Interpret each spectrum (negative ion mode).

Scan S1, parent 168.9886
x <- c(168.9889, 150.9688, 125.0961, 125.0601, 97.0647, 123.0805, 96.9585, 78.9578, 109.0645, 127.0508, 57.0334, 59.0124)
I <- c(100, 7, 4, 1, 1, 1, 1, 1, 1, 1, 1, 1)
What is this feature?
Likely inorganic or metal-containing ion. A better scan would help confirm this. Estimated probability 0.78. RT 12.6 min. CE 30.

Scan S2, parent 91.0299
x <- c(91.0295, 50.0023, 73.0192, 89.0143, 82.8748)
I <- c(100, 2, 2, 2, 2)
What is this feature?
The ion is C5H3N2-. A better scan would help confirm this. RT 12.5 min. CE 30.

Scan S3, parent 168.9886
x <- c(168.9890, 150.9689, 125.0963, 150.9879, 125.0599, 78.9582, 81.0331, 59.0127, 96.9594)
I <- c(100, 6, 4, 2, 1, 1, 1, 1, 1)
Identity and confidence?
Likely inorganic or metal-containing ion. A better scan would help confirm this. Estimated probability 0.78. RT 12.3 min. CE 30.

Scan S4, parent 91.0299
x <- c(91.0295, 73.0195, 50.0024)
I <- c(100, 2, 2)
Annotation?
The ion is C5H3N2-. A better scan would help confirm this. RT 12.6 min. CE 30.

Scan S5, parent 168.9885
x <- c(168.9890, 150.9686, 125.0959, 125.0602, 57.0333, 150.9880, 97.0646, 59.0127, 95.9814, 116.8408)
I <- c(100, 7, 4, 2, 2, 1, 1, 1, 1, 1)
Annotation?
Likely inorganic or metal-containing ion. A better scan would help confirm this. Estimated probability 0.78. RT 12.4 min. CE 30.

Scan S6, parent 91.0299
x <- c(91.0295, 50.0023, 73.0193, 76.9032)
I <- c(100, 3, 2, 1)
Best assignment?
The ion is C5H3N2-. A better scan would help confirm this. RT 12.4 min. CE 30.

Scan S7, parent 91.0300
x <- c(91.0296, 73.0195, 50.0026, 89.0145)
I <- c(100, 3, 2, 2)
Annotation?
Ion formula probably C5H3N2-. A better scan would help confirm this. RT 12.3 min. CE 30.

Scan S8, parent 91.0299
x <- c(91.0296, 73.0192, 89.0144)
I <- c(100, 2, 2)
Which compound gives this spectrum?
Ion formula probably C5H3N2-. A better scan would help confirm this. RT 11.9 min. CE 30.

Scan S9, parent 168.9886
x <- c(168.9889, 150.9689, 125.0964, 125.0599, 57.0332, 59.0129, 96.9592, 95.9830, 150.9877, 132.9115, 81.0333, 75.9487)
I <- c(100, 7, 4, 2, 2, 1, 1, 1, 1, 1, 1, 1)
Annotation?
Likely inorganic or metal-containing ion. A better scan would help confirm this. Estimated probability 0.78. RT 12.2 min. CE 30.

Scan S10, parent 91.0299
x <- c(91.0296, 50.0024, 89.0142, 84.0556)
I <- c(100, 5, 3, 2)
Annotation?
The ion is C5H3N2-. A better scan would help confirm this. RT 12.0 min. CE 30.

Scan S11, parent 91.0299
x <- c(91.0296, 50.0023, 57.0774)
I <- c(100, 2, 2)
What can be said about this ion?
Ion C5H3N2-, likely [M-H]- of C5H4N2; structure open. A better scan would help confirm this. Estimated probability 0.92. RT 11.8 min. CE 30.
Peaks:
  50.0023 C3N- (loss of C2H3N)
  91.0296 precursor
Chance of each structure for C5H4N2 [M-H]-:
  Pyrrole-2-carbonitrile, N#Cc1ccc[nH]1 31%
  1H-pyrrole-3-carbonitrile, N#Cc1cc[nH]c1 5%
  pent-2-enedinitrile, N#CC=CCC#N 3%
  something else 61%

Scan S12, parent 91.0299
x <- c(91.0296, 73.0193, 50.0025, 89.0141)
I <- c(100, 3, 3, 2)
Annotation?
Ion formula probably C5H3N2-. A better scan would help confirm this. RT 11.7 min. CE 30.

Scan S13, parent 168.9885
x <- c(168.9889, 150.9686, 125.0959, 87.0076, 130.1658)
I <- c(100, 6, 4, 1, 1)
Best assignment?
Likely inorganic or metal-containing ion. A better scan would help confirm this. Estimated probability 0.78. RT 11.9 min. CE 30.

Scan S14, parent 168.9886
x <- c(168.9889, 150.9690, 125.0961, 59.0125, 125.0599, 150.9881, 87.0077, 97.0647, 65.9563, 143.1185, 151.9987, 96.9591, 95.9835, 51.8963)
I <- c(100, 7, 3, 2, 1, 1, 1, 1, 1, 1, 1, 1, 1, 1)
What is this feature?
Likely inorganic or metal-containing ion. A better scan would help confirm this. Estimated probability 0.78. RT 12.7 min. CE 30.

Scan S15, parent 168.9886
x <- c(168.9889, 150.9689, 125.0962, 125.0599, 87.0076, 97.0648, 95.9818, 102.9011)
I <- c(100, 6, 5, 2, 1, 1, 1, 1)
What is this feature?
Likely inorganic or metal-containing ion. A better scan would help confirm this. Estimated probability 0.78. RT 12.1 min. CE 30.

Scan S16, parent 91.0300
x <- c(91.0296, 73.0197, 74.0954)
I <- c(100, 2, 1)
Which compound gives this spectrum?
Ion formula probably C5H3N2-. A better scan would help confirm this. RT 12.2 min. CE 30.

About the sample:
Sample origin: Homo sapiens
MS platform: Thermo Q Exactive Plus Orbitrap
Preparation in this study: Cells quenched on dry ice with acidified ACN/MeOH/water plus 15N5-ADP; HILIC amide column, Q Exactive Plus, negative mode, full MS 60-900 m/z with data-dependent MS2.
Run details: strain: A549; material: cultured cells; genotype: doxycycline-inducible NRF2 knockdown (shNRF2); method: HILIC amide, negative mode, 1,2-13C-glucose labelling; treatment: Dox+ Cell Count
Data set: NRF2 supports non-small cell lung cancer growth independently of CBP/p300-enhanced glutathione synthesis: Using 1,2-13C-glucose to measure PPP Flux in A549 cells (Part 3 of 3)
Accession: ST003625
